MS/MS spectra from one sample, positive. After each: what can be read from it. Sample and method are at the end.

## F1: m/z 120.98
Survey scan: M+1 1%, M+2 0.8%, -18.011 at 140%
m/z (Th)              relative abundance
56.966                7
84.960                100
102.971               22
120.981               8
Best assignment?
Reads as inorganic or metal-containing ion. Confidence 0.80. Retention time: 249 s. Collision energy 30.

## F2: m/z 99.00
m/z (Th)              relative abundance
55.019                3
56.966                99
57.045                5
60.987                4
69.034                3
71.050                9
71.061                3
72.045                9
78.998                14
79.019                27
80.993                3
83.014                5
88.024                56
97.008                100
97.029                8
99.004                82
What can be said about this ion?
No confident match or formula. Retention time: 247 s. Collision energy 30.

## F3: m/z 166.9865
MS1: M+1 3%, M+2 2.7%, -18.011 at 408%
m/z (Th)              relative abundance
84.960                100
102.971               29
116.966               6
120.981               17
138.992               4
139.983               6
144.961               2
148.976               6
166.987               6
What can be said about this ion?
Reads as inorganic or metal-containing ion. Confidence 0.80. Retention time: 245 s. Collision energy 30.

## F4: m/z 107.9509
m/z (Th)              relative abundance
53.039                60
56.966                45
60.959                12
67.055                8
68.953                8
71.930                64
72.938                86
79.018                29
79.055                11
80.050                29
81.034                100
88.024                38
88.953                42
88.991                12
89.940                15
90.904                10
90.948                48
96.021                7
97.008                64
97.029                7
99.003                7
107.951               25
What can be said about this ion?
Probably not a sample metabolite as such: iron adduct ion, FeH4O3+. Confidence 0.94. Retention time: 241 s. Collision energy 30.

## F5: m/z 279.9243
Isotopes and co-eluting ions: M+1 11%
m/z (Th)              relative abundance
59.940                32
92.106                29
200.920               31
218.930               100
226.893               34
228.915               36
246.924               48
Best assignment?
Reads as inorganic or metal-containing ion. Confidence 0.80. Retention time: 244 s. Collision energy 30.

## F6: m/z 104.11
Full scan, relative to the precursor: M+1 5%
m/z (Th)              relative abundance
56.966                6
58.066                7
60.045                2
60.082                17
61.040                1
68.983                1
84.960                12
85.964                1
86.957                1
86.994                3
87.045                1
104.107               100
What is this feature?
Unknown. Retention time: 243 s. Collision energy 30.

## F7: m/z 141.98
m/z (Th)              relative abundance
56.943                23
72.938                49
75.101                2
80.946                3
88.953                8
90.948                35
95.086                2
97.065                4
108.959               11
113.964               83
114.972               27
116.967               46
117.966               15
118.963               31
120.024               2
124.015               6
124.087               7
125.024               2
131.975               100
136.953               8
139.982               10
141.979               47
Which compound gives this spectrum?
Reads as inorganic or metal-containing ion. Confidence 0.80. The spectrum may be mixed. Retention time: 250 s. Collision energy 30.

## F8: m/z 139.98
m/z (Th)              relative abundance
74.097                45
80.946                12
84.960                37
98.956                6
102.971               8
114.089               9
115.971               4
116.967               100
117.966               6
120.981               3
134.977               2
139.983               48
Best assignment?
Reads as inorganic or metal-containing ion. Confidence 0.80. The spectrum may be mixed. Retention time: 242 s. Collision energy 30.

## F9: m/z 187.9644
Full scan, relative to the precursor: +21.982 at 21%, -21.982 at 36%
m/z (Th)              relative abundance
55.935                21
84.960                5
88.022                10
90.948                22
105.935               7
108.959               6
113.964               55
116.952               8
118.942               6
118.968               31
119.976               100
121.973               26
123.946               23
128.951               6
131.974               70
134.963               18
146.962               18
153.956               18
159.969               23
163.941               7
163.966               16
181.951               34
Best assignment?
Probably not a sample metabolite as such: iron adduct ion, FeC4H6NO4+. Confidence 0.93. Retention time: 243 s. Collision energy 30.

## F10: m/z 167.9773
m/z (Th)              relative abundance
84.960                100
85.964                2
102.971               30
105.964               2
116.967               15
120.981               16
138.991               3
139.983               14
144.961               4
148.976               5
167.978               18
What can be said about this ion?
Reads as inorganic or metal-containing ion. Confidence 0.80. Retention time: 245 s. Collision energy 30.

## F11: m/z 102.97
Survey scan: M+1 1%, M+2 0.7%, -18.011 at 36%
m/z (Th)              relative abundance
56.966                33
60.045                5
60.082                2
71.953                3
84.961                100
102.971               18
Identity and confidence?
Reads as inorganic or metal-containing ion. Confidence 0.80. Retention time: 241 s. Collision energy 30.

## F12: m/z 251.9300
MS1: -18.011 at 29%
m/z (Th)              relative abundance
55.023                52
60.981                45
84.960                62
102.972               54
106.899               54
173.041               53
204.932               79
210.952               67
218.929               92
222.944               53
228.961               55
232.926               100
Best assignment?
Reads as inorganic or metal-containing ion. Confidence 0.65. Retention time: 247 s. Collision energy 30.

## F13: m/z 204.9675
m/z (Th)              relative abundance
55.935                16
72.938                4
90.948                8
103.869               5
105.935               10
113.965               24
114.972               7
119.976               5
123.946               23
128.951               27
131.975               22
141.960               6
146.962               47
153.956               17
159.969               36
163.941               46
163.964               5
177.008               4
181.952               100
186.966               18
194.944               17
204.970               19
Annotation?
Reads as inorganic or metal-containing ion. Confidence 0.80. The spectrum may be mixed. Retention time: 251 s. Collision energy 30.

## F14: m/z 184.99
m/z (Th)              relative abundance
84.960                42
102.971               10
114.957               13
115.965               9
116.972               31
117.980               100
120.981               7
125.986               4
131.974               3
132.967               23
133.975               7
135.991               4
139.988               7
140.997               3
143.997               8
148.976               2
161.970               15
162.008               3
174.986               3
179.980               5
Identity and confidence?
Reads as inorganic or metal-containing ion. Confidence 0.80. Retention time: 245 s. Collision energy 30.

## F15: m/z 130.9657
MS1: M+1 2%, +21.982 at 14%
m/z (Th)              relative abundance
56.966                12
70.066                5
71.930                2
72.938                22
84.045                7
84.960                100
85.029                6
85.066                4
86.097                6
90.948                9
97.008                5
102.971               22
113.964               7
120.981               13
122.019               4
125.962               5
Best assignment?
Reads as inorganic or metal-containing ion. Confidence 0.80. Retention time: 240 s. Collision energy 30.

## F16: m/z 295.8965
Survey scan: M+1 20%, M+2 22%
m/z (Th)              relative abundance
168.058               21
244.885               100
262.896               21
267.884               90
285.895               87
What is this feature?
Reads as inorganic or metal-containing ion. Confidence 0.65. Retention time: 255 s. Collision energy 30.

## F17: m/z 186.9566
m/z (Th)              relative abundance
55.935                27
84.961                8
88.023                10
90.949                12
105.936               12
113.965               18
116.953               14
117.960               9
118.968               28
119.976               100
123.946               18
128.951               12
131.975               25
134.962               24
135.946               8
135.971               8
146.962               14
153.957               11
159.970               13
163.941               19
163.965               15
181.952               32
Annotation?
Reads as inorganic or metal-containing ion. Confidence 0.80. The spectrum may be mixed. Retention time: 255 s. Collision energy 30.

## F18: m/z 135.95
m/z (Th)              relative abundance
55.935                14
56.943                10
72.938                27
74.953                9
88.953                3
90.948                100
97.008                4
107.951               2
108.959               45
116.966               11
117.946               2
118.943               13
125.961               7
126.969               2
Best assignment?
Reads as inorganic or metal-containing ion. Confidence 0.80. Retention time: 257 s. Collision energy 30.

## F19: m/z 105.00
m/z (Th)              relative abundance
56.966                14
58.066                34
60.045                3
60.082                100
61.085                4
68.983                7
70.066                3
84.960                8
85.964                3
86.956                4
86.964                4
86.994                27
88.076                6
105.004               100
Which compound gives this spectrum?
Unknown. Retention time: 249 s. Collision energy 30.

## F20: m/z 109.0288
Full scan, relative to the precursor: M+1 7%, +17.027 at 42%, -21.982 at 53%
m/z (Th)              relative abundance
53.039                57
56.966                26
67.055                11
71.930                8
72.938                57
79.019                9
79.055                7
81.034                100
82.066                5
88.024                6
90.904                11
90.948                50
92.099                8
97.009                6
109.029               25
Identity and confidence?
Low-mass fragments fit 81.034 C5H5O+, 79.019 C5H3O+, 53.039 C4H5+. Retention time: 256 s. Collision energy 30.

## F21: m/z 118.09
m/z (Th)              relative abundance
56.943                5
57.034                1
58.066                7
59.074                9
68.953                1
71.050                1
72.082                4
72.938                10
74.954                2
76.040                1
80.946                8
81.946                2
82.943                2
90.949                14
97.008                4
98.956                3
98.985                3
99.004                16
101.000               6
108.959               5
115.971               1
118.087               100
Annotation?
No confident match or formula. Retention time: 253 s. Collision energy 30.

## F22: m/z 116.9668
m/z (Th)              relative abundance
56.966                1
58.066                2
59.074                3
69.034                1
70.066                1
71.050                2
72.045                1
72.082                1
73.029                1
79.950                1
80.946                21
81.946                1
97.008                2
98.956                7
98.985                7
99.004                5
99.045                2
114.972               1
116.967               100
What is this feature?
Unassigned. Retention time: 255 s. Collision energy 30.

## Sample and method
Organism or sample type: Zea mays
Instrument: Thermo Q Exactive Orbitrap
Sample metadata: treatment: control temperature (normal day / normal night); time: 16 days after pollination; material: Maize kernel; method: positive mode; chromatography: Reversed phase; ACE Excel 2 C18-PFP (100 x 2.1mm, 2um)
Title: 2014 Biotron Experiment Metabolites
